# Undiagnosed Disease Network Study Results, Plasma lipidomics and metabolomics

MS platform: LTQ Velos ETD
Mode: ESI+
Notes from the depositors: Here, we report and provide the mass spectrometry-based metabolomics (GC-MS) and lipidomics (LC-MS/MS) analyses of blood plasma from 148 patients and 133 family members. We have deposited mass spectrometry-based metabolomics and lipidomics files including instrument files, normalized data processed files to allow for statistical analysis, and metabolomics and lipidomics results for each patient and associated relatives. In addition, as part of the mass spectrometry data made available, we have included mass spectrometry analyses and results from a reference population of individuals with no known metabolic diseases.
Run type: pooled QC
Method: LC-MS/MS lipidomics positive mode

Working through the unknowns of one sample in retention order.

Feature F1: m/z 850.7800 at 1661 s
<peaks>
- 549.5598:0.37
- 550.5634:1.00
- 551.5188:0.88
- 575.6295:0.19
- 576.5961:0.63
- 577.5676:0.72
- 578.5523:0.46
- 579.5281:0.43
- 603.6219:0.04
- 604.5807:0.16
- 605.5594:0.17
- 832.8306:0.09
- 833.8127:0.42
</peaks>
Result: Best ion formula, uncertain: C53H102NO6+. What was isolated is the M+2 isotope of that ion.

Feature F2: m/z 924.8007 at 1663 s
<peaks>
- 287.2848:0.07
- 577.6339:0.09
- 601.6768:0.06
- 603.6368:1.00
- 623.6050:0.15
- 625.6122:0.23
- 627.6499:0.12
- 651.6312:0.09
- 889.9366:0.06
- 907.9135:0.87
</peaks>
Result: Best ion formula, uncertain: C59H106NO6+.

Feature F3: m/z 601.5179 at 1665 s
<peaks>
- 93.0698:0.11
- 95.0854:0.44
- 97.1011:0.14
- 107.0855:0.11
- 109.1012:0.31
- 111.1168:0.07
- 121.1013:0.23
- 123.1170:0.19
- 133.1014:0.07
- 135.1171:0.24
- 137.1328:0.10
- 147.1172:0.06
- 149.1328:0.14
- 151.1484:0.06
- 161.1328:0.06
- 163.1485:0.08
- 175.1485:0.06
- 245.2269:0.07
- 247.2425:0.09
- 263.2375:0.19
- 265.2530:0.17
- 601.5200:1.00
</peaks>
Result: Likely formula C39H70O5 ([M+H-H2O]+, ion C39H69O4+). Confidence 0.85.
Peak assignments: m/z 93.0698 C7H9+ | m/z 95.0854 C7H11+ | m/z 97.1011 C7H13+ | m/z 107.0855 C8H11+ | m/z 109.1012 C8H13+ | m/z 111.1168 C8H15+ | m/z 121.1013 C9H13+ | m/z 123.1170 C9H15+ | m/z 133.1014 C10H13+ | m/z 135.1171 C10H15+ | m/z 137.1328 C10H17+ | m/z 147.1172 C11H15+ | m/z 149.1328 C11H17+ | m/z 151.1484 C11H19+ | m/z 161.1328 C12H17+ | m/z 163.1485 C12H19+ | m/z 175.1485 C13H19+ | m/z 245.2269 C18H29+ | m/z 247.2425 C18H31+ | m/z 263.2375 C18H31O+ | m/z 265.2530 C18H33O+ | m/z 601.5200 C39H69O4+ precursor

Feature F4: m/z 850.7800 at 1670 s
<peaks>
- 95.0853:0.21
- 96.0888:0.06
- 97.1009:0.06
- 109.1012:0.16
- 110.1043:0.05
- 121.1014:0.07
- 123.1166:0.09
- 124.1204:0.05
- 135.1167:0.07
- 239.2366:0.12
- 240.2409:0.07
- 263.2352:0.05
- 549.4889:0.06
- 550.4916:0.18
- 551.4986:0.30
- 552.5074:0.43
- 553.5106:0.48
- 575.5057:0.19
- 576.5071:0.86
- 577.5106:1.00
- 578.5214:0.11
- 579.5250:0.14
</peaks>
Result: The ion is C53H102NO6+. What was isolated is the M+2 isotope of that ion.

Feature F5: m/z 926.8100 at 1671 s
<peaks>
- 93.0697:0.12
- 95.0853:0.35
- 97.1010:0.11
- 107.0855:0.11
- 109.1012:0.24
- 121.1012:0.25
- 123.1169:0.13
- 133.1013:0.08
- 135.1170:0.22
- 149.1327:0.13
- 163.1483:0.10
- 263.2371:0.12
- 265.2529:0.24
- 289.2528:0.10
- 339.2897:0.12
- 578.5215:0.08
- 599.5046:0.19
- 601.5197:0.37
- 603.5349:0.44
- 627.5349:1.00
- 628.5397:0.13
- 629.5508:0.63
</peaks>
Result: Best ion formula, uncertain: C59H106NO6+.

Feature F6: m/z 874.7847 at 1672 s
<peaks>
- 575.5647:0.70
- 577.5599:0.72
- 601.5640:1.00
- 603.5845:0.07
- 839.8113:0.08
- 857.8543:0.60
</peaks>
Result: The ion is C55H104NO6+. Class: Glycerolipids. A better scan would help confirm this. Confidence 0.98.

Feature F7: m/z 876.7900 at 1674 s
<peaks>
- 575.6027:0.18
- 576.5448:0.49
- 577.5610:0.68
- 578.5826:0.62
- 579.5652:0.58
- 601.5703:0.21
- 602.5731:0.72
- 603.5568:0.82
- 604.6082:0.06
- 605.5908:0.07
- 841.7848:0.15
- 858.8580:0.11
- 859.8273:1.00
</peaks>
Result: Best ion formula, uncertain: C55H104NO6+. What was isolated is the M+2 isotope of that ion.

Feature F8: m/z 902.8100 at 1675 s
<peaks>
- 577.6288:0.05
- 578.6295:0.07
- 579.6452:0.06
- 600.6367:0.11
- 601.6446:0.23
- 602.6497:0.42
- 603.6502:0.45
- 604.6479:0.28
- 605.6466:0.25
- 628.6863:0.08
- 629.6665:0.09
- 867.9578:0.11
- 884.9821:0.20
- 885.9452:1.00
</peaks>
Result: Best ion formula, uncertain: C57H106NO6+. What was isolated is the M+2 isotope of that ion.

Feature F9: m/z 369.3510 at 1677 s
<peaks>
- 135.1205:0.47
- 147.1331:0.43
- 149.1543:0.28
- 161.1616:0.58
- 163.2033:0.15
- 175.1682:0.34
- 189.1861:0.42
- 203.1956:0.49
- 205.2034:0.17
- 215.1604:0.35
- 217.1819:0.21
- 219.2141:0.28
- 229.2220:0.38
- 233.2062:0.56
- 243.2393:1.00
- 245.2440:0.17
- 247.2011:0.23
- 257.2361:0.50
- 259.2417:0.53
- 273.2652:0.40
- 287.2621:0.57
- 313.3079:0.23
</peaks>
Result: Best ion formula, uncertain: C27H45+. A better scan would help confirm this. Much of the strong signal is not assigned to this ion.

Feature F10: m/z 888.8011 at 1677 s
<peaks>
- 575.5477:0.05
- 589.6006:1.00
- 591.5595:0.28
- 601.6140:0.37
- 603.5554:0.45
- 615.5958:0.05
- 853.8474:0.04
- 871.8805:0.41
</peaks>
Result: Best ion formula, uncertain: C56H106NO6+.

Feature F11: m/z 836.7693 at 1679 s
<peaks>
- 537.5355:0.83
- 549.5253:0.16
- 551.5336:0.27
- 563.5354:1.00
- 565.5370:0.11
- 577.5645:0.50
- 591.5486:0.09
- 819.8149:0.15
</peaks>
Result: Best ion formula, uncertain: C52H102NO6+.

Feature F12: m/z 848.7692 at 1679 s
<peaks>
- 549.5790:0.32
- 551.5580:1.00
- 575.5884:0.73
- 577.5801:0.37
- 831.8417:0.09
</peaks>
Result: The ion is C53H102NO6+. A better scan would help confirm this.

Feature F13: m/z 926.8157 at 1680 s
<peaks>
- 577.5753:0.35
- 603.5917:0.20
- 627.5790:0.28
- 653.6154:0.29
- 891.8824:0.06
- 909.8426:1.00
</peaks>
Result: Best ion formula, uncertain: C59H108NO6+.

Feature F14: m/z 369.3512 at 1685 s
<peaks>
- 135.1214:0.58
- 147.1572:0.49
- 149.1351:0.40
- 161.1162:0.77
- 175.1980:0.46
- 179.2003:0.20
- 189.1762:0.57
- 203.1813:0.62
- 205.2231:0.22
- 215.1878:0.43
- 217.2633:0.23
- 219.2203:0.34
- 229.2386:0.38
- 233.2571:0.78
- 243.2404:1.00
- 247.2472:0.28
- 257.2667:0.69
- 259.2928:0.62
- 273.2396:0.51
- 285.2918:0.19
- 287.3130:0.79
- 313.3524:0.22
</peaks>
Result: Best ion formula, uncertain: C27H45+. A better scan would help confirm this. Much of the strong signal is not assigned to this ion.

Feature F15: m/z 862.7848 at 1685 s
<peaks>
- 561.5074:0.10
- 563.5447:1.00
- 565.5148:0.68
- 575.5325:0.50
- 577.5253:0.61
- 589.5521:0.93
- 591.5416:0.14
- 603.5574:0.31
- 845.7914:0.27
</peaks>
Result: Best ion formula, uncertain: C54H104NO6+.
